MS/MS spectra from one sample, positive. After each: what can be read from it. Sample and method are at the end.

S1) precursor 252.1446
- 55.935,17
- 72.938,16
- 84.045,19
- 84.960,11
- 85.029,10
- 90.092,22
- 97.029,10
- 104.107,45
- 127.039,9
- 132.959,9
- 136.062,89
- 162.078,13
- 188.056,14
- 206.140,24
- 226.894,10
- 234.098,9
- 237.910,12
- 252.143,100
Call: Fragments with one fitting formula: 162.078 C7H8N5+, 104.107 C5H14NO+, 90.092 C4H12NO+. Often a marker: 104.107 (choline); isomers are possible. The spectrum may be mixed. RT = 107 s CE 40.

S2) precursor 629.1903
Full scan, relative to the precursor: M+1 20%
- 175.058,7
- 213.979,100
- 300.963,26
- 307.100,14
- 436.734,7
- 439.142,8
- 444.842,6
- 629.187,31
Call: Tentative composition C22H38NaO19+. A better scan would help confirm this. Some main peaks are unassigned, so the spectrum may be mixed. RT = 107 s CE 40.

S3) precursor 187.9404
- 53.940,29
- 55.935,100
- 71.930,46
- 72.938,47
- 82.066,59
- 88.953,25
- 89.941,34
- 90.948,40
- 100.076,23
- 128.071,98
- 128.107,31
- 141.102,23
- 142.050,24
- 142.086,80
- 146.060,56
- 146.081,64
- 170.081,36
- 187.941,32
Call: Not annotated. The spectrum may be mixed. RT = 103 s CE 40.

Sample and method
Source: Triticum aestivum
Acquired on: Thermo Q Exactive HF-X Orbitrap
Sample metadata: strain: Zhoumai 22; extract: 80% methanol; material: grain; method: positive polarity, C18; chromatography: Reversed phase; Thermo Hypersil GOLD C18 (100 x 2.1mm, 1.9um); sample source: wheat grains
Dataset: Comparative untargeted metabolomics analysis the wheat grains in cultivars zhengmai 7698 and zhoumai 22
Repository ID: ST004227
